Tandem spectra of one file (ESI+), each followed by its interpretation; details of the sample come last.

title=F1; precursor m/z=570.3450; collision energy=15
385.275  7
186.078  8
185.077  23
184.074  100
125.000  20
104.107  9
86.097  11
Tentatively the lipid LPC 22:6 (C30H50NO7P, [M+H]+). What was isolated is the M+2 isotope of that ion. Confidence 0.60. Observed at 8.5 min.

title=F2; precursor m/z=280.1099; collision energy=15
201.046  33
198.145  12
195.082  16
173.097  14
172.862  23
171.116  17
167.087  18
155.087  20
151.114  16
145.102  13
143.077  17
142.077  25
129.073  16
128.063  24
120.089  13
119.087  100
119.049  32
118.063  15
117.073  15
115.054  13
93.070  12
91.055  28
Likely multiply charged ion. Another ion of the same compound would help confirm this. Confidence 0.90. Observed at 7.5 min.

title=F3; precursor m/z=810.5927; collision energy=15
810.594  35 <C44H86NNaO8P+ precursor>
751.525  8 <C41H77NaO8P+>
671.499  4 <C36H73NaO7P+>
627.535  4
605.551  4
185.077  13
184.074  100
125.000  8
86.097  9 <C5H12N+>
The ion is C44H86NNaO8P+. This scan alone may not settle the call. Confidence 0.91. Observed at 9.5 min.

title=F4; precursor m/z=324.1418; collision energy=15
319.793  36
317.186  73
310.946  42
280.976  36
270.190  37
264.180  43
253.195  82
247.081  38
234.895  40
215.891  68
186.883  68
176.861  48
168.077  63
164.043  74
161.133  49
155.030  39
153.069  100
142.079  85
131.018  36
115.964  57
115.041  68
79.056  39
Unassigned. Observed at 8.2 min.

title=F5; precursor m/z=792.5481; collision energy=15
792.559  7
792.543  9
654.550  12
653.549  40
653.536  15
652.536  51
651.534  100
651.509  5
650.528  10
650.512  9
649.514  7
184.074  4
The ion is C45H79NO8P+. Observed at 7.9 min.

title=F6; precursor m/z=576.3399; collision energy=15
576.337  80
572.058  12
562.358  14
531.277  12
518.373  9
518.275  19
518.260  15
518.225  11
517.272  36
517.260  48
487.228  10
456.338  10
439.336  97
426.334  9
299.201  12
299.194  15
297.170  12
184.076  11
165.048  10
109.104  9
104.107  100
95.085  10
No annotation. Observed at 9.9 min.

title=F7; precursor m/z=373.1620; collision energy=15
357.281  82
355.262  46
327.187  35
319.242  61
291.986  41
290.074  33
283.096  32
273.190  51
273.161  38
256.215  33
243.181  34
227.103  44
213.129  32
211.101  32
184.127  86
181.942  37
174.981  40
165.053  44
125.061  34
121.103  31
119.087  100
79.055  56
Best ion formula, uncertain: C19H26NaO6+. Some main peaks are unassigned, so the spectrum may be mixed. Observed at 7.8 min.

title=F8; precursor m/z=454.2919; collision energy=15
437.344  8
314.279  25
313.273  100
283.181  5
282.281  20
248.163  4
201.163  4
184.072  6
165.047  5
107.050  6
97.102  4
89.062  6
The ion is C21H45NO7P+. This scan alone may not settle the call. Observed at 9.0 min.

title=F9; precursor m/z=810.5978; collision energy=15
810.600  48 <C44H86NNaO8P+ precursor>
752.535  6
751.524  11 <C41H77NaO8P+>
629.457  5 <C35H66O7P+>
628.535  6
628.468  4 <C33H68NNaO6P+>
627.544  4
627.527  12
627.464  5
627.447  6
583.929  7
185.075  8
184.074  100
125.001  6
86.097  17 <C5H12N+>
Best ion formula, uncertain: C44H86NNaO8P+. Class: Glycerophospholipids. Another ion of the same compound would help confirm this. Confidence 0.85. Observed at 10.7 min.

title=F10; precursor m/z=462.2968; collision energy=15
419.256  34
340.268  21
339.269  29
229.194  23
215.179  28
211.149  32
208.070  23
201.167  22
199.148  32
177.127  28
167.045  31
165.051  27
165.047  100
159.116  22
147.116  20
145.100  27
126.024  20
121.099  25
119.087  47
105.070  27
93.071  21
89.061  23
Best ion formula, uncertain: C23H45NO6P+. Another ion of the same compound would help confirm this. Observed at 9.1 min.

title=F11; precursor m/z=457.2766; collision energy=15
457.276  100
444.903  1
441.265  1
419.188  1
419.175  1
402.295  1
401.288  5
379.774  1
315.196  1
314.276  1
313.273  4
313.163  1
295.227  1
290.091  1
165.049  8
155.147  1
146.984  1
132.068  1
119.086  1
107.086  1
Neutral losses: C6H10O5 to 295.227. Observed at 8.8 min.

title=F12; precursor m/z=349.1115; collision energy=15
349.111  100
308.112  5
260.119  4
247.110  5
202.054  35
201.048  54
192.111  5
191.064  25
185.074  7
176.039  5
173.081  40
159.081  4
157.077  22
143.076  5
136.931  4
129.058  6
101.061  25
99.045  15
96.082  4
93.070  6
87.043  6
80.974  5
Neutral losses: C6H8O6 to 173.081. Observed at 7.7 min.

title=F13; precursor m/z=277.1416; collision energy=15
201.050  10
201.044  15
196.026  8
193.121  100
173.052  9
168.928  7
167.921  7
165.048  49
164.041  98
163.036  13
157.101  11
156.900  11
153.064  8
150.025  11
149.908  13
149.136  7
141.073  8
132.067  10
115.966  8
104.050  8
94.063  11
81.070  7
Not annotated. Observed at 7.6 min.

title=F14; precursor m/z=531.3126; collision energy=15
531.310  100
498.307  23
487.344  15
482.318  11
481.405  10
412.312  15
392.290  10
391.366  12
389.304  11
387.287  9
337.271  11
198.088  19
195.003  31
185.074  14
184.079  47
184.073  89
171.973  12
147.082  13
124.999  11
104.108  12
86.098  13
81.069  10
Formula candidates: C25H48N4O4PS+ 0.30. Observed at 8.6 min.

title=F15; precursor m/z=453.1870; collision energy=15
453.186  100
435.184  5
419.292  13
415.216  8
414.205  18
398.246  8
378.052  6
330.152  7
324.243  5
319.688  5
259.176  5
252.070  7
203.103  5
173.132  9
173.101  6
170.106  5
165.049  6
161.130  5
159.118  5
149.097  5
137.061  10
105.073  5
No annotation. Observed at 7.9 min.

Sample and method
MS platform: Waters SYNAPT G2-S
